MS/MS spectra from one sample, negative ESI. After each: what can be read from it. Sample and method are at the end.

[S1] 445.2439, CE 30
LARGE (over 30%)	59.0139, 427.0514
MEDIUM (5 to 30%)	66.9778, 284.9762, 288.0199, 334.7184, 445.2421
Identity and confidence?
Best ion formula, uncertain: C22H37O9-. A better scan would help confirm this. Some main peaks are unassigned, so the spectrum may be mixed. The spectrum may be mixed. Retention 2.0 min.

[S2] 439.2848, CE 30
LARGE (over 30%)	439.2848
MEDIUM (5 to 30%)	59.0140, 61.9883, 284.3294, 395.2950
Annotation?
Best ion formula, uncertain: C28H39O4-. The spectrum may be mixed. Retention 2.0 min.
Fragment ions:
  439.2848 precursor
  395.2950 C27H39O2- loss of CO2
  59.0140 C2H3O2-

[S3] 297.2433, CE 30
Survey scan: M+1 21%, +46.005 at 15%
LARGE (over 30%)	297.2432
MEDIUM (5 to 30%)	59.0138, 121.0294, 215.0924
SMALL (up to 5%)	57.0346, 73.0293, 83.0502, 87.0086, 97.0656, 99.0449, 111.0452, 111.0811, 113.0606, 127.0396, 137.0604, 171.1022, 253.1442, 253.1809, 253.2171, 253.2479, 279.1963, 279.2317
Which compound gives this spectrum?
Ion formula C18H33O3-; adduct and structure open. Retention 2.0 min.
Fragment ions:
  297.2432 precursor
  253.2171 C16H29O2- loss of C2H4O
  253.1809 C15H25O3- loss of C3H8
  171.1022 C9H15O3-
  137.0604 C8H9O2-
  127.0396 C6H7O3-
  113.0606 C6H9O2-
  111.0811 C7H11O-
  111.0452 C6H7O2-
  99.0449 C5H7O2-
  97.0656 C6H9O-
  87.0086 C3H3O3-
  83.0502 C5H7O-
  73.0293 C3H5O2-
  59.0138 C2H3O2-
  57.0346 C3H5O-

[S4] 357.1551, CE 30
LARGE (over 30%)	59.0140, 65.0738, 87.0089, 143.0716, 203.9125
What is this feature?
Best ion formula, uncertain: C17H25O8-. The spectrum may be mixed. Retention 2.0 min.
Fragment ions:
  143.0716 C7H11O3-
  87.0089 C3H3O3-
  59.0140 C2H3O2-

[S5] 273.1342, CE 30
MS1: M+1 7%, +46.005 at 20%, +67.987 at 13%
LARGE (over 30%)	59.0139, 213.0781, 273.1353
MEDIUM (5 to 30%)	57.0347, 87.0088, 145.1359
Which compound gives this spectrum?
Ion formula C13H21O6-; adduct and structure open. Retention 2.0 min.
Fragment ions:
  273.1353 precursor
  87.0088 C3H3O3-
  59.0139 C2H3O2-
  57.0347 C3H5O-

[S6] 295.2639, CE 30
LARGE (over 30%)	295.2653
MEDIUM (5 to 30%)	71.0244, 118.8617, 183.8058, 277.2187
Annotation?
Best ion formula, uncertain: C19H35O2-. The spectrum may be mixed. Retention 2.0 min.

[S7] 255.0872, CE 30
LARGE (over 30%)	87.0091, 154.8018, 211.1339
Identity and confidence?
Best ion formula, uncertain: C12H15O6-. The spectrum may be mixed. Retention 2.0 min.

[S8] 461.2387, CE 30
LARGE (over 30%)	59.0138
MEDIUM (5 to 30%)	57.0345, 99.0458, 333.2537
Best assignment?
Best ion formula, uncertain: C22H37O10-. The spectrum may be mixed. Retention 2.0 min.
Fragment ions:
  99.0458 C5H7O2-
  59.0138 C2H3O2-
  57.0345 C3H5O-

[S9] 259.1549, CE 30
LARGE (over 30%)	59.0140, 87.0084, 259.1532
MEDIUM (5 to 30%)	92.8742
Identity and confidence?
Ion C13H23O5-, likely [M-H]- of C13H24O5; structure open. The spectrum may be mixed. Retention 2.0 min.
Fragment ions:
  259.1532 precursor
  87.0084 C3H3O3-
  59.0140 C2H3O2-

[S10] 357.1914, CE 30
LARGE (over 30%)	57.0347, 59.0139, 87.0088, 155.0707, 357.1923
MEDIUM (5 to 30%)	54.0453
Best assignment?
Best ion formula, uncertain: C18H29O7-. The spectrum may be mixed. Retention 2.0 min.
Fragment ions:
  357.1923 precursor
  155.0707 C8H11O3-
  87.0088 C3H3O3-
  59.0139 C2H3O2-
  57.0347 C3H5O-

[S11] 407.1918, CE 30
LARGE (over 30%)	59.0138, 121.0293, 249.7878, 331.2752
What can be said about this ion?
Best ion formula, uncertain: C18H31O10-. The spectrum may be mixed. Retention 2.0 min.
Fragment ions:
  121.0293 C7H5O2-
  59.0138 C2H3O2-

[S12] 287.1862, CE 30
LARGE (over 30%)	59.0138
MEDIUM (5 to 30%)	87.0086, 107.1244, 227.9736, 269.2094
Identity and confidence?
Ion formula C15H27O5-; adduct and structure open. A better scan would help confirm this. The spectrum may be mixed. Retention 2.0 min.
Fragment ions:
  87.0086 C3H3O3-
  59.0138 C2H3O2-

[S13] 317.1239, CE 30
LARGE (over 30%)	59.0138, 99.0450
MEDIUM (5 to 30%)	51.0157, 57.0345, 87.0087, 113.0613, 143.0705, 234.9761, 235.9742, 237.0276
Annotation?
Ion formula C14H21O8-; adduct and structure open. A better scan would help confirm this. The spectrum may be mixed. Retention 2.0 min.
Fragment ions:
  143.0705 C7H11O3-
  113.0613 C6H9O2-
  99.0450 C5H7O2-
  87.0087 C3H3O3-
  59.0138 C2H3O2-
  57.0345 C3H5O-

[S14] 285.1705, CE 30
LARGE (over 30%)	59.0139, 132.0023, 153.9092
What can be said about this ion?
Best ion formula, uncertain: C15H25O5-. A better scan would help confirm this. The spectrum may be mixed. Retention 2.0 min.
Fragment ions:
  59.0139 C2H3O2-

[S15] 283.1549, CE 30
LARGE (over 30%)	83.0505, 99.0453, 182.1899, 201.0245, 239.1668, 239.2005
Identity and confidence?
Ion formula C15H23O5-; adduct and structure open. A better scan would help confirm this. The spectrum may be mixed. Retention 2.0 min.

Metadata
Sample origin: Caenorhabditis elegans
Acquired on: Thermo Orbitrap ID-X Tribrid
This injection: medium: NGM plates with OP50, 51 mM NaCl; method: negative mode lipidomics, C18; material: whole worms (day 1 adults); genotype: osm-8(dr170) mutant; time: day 1 adult; chromatography: Reversed phase; Thermo Accucore Vanquish C18+ UHPLC (100 x 2.1mm, 1.5um)
Data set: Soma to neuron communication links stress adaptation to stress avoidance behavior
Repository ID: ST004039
